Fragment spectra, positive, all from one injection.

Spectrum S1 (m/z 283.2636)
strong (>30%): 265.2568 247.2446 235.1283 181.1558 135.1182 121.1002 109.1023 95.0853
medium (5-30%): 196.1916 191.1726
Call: Peaks explained: 121.1002 C9H13+, 95.0853 C7H11+. Ion formula C18H35O2+; adduct and structure open. Eluted at 321 s.

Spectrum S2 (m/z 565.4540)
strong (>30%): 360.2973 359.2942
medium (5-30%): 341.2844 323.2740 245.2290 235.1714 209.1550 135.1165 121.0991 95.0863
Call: By mass alone: 135.1165 C10H15+, 95.0863 C7H11+. Eluted at 315 s.

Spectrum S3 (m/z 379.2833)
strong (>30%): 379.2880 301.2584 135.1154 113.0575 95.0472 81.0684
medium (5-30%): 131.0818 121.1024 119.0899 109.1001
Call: By mass alone: 109.1001 C8H13+. Eluted at 378 s.

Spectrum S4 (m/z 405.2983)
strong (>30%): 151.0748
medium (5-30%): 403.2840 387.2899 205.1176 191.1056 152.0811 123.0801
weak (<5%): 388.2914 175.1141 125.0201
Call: Fragments: 191.1056 C12H15O2+, 151.0748 C9H11O2+. Tentatively 11'-Carboxy-gamma-chromanol, Cc1c(O)cc2c(c1C)OC(C)(CCCC(C)CCCC(C)CCC(=O)O)CC2 or a related isomer (C25H40O4, [M+H]+). Likely class: Prenol lipids. (p = 0.68). Eluted at 356 s.
Possible structures for C25H40O4 [M+H]+ (probability): 11'-Carboxy-gamma-chromanol, Cc1c(O)cc2c(c1C)OC(C)(CCCC(C)CCCC(C)CCC(=O)O)CC2, p=0.68; none of these, p=0.32

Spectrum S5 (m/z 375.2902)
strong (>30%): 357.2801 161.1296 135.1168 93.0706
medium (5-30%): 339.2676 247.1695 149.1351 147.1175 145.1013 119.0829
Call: Mass differences fit H2O to 357.2801, 2 H2O to 339.2676. Ion formula C24H39O3+; adduct and structure open. Eluted at 323 s.

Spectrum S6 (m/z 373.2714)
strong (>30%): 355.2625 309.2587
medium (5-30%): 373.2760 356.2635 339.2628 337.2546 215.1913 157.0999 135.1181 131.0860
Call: Tentative composition C24H37O3+. (p = 0.68). Eluted at 337 s.

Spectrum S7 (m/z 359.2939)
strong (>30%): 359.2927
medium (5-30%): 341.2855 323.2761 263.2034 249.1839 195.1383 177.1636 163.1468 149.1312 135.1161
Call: Peaks explained: 249.1839 C16H25O2+, 195.1383 C12H19O2+, 177.1636 C13H21+, 163.1468 C12H19+, 149.1312 C11H17+, 135.1161 C10H15+. [M+H-H2O]+ of C24H40O3; best candidate, uncertain: Lithocholic acid, CC(CCC(=O)O)C1CCC2C3CCC4CC(O)CCC4(C)C3CCC12C. Eluted at 305 s.

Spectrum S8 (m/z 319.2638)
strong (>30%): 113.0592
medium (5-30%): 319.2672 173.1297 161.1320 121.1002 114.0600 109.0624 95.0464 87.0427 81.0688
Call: Tentative composition C21H35O2+. (p = 0.86). Eluted at 379 s.
Possible structures for C21H34O2 [M+H]+ (probability): 3alpha-hydroxy-5alpha-pregnan-20-one, CC(=O)C1CCC2C3CCC4CC(O)CCC4(C)C3CCC12C, p=0.25; CC(O)C1CCC2C3CCC4CC5OC5CC4(C)C3CCC12C, p=0.05; none of these, p=0.70

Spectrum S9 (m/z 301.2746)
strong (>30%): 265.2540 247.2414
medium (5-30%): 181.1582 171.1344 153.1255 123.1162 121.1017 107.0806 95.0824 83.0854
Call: Mass differences fit 2 H2O to 265.2540, 3 H2O to 247.2414. Fragment formulas: 247.2414 C18H31+, 83.0854 C6H11+. Ion formula C18H37O3+; adduct and structure open. Some main peaks are unassigned, so the spectrum may be mixed. Eluted at 324 s.

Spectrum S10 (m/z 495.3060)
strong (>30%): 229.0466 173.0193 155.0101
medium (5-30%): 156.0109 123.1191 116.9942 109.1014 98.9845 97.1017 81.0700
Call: C24H48O8P+; most likely C24H47O8P as [M+H]+. No structure assigned. Likely class: Glycerophospholipids. (p = 0.93). Eluted at 312 s.

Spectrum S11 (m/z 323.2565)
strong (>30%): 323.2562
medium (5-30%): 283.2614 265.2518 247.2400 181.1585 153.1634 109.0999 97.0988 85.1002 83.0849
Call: Peaks explained: 265.2518 C18H33O+, 247.2400 C18H31+, 181.1585 C12H21O+, 109.0999 C8H13+, 85.1002 C6H13+, 83.0849 C6H11+. Tentative composition C20H35O3+. (p = 0.79). Eluted at 329 s.
Possible structures for C20H34O3 [M+H]+ (probability): oxiren-2-yl (Z)-octadec-9-enoate, CCCCCCCCC=CCCCCCCCC(=O)OC1=CO1, p=0.14; none of these, p=0.86

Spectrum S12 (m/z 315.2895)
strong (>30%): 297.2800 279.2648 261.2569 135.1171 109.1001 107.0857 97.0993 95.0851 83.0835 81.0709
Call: Mass differences fit 3 H2O to 261.2569. Ion formula C19H39O3+; adduct and structure open. This scan alone may not settle the call. Eluted at 334 s.

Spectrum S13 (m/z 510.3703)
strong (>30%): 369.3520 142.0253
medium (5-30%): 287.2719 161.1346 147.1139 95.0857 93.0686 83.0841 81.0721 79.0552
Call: Mass differences fit C2H8NO4P to 369.3520. Likely CC(C)CCCC(C)C1CCC2C3CC=C4CC(OP(=O)(O)OCCN)CCC4(C)C3CCC12C or a close isomer (C29H52NO4P, [M+H]+). Likely class: Steroids and steroid derivatives. (p = 0.75). Eluted at 378 s.
Possible structures for C29H52NO4P [M+H]+ (probability): CC(C)CCCC(C)C1CCC2C3CC=C4CC(OP(=O)(O)OCCN)CCC4(C)C3CCC12C, p=0.43; none of these, p=0.57

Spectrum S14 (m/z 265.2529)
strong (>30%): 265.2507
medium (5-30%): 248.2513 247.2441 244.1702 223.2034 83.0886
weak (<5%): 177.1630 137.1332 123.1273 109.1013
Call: Ion formula C18H33O+; adduct and structure open. Possibly formed in the source. Eluted at 330 s.

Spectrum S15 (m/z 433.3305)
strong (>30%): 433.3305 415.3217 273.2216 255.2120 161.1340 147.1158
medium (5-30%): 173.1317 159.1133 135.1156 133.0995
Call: C27H45O4+; most likely C27H44O4 as [M+H]+. No structure assigned. This scan alone may not settle the call. (p = 0.82). Eluted at 321 s.
Possible structures for C27H44O4 [M+H]+ (probability): CC1COC(C2(O)OC3CC4C5CCC6CC(O)CCC6(C)C5CCC4(C)C3C2C)C1, p=0.18; Barbourgenin, CC1C2C(CC3C4CCC5CC(O)CCC5(C)C4CCC32C)OC12CCC(CO)CO2, p=0.08; CC1COC2(OC3CC4C5CCC6CC(O)CCC6(C)C5CCC4(C)C3C2C)C(O)C1, p=0.06; CC1C2C(CC3C4CCC5CC(O)CCC5(C)C4CCC32C)OC12CCC(C)(O)CO2, p=0.03; none of these, p=0.65

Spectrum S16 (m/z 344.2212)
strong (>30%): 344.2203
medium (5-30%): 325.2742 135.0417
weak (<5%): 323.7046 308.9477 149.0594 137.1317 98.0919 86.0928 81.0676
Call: Ion formula C21H30NO3+; adduct and structure open. This scan alone may not settle the call. Eluted at 310 s.

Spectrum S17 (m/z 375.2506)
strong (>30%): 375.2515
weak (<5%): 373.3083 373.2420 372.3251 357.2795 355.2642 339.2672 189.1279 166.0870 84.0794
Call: Not annotated. Eluted at 361 s.

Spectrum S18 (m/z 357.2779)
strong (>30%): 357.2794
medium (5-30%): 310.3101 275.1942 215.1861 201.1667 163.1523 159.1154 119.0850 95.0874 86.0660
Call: Fragments: 159.1154 C12H15+, 119.0850 C9H11+. Ion formula C24H37O2+; adduct and structure open. Eluted at 301 s.

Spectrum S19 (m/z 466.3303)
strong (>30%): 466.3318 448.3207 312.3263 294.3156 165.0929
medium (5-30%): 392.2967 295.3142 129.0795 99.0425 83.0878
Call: Mass differences fit H2O to 448.3207. Eluted at 340 s.

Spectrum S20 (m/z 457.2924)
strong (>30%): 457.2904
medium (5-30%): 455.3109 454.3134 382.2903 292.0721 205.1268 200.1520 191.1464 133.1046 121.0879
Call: Unknown. Eluted at 316 s.

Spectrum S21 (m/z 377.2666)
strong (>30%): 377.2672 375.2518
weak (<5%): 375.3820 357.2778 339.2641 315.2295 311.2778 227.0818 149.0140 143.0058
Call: Ion formula C21H38NaO4+; adduct and structure open. Another ion of the same compound would help confirm this. Eluted at 361 s.

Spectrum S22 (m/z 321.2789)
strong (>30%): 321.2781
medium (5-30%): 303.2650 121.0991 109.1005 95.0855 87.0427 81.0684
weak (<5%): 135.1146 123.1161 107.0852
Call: Ion formula C21H37O2+; adduct and structure open. Eluted at 355 s.

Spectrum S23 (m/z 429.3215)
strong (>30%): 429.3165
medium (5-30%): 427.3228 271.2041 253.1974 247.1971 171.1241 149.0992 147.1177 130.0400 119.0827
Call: Not annotated. Eluted at 319 s.

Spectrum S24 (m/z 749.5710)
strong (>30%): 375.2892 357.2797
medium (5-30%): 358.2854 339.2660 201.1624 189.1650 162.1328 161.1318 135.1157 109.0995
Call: Fragment formulas: 375.2892 C24H39O3+, 357.2797 C24H37O2+, 339.2660 C24H35O+, 201.1624 C15H21+, 161.1318 C12H17+, 135.1157 C10H15+. Tentative composition C48H77O6+. (p = 0.83). Eluted at 323 s.

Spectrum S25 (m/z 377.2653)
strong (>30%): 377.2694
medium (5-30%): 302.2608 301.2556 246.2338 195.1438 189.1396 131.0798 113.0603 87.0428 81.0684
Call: By mass alone: 113.0603 C6H9O2+, 87.0428 C4H7O2+. Eluted at 383 s.

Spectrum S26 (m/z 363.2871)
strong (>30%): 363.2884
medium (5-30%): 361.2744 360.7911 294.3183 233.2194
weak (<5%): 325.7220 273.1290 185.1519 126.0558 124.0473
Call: Tentative composition C23H39O3+. This scan alone may not settle the call. Eluted at 344 s.

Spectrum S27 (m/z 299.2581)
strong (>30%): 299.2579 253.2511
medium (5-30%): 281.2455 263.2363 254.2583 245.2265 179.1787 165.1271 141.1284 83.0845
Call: Mass differences fit 2 H2O to 263.2363, CH2O2 to 253.2511, 3 H2O to 245.2265. C18H35O3+; most likely C18H34O3 as [M+H]+. No structure assigned. (p = 0.87). Eluted at 342 s.
Possible structures for C18H34O3 [M+H]+ (probability): 10-Oxooctadecanoic acid, CCCCCCCCC(=O)CCCCCCCCC(=O)O, p=0.26; FA 18:1+1O, CCCCCCCCC1OC1CCCCCCCC(=O)O, p=0.05; none of these, p=0.69

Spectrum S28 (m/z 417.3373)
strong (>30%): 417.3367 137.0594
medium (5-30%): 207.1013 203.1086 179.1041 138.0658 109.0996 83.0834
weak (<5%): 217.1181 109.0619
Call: C27H45O3+; most likely C27H44O3 as [M+H]+. No structure assigned. (p = 0.73). Eluted at 332 s.

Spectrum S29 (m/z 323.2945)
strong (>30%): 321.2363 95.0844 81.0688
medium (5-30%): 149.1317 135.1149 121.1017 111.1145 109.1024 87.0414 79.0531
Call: Tentative composition C21H39O2+. Eluted at 343 s.

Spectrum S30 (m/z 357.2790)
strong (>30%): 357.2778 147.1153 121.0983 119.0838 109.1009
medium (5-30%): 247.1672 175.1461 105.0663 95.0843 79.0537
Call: Peaks explained: 247.1672 C16H23O2+, 109.1009 C8H13+, 79.0537 C6H7+. Ion formula C24H37O2+; adduct and structure open. Some main peaks are unassigned, so the spectrum may be mixed. Eluted at 348 s.

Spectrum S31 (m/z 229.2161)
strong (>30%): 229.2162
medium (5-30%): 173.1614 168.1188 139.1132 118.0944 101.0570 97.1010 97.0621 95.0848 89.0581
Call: Main product ions: 97.1010 C7H13+, 95.0848 C7H11+. Tentative composition C14H29O2+. Some main peaks are unassigned, so the spectrum may be mixed. Eluted at 365 s.

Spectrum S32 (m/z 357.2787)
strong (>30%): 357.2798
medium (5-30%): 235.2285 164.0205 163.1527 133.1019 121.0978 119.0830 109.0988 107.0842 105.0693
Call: Fragments: 107.0842 C8H11+, 105.0693 C8H9+. Tentative composition C24H37O2+. Eluted at 369 s.

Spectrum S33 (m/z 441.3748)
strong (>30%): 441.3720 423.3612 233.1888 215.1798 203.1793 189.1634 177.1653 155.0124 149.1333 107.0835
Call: Tentative composition C30H49O2+. This scan alone may not settle the call. Eluted at 339 s.

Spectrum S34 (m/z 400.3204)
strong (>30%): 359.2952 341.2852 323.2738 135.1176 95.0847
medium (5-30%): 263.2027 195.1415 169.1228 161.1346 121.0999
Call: Tentative composition C26H42NO2+. This scan alone may not settle the call. Eluted at 306 s.

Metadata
Sample origin: Homo sapiens
Acquired on: maXis
Clinical group: liver cirrhosis
Material: feces
Extract: methanol-water (1:1)
Method: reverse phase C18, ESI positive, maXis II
Study: twin study
Tags: fecal, NAFLD, twins
Accession: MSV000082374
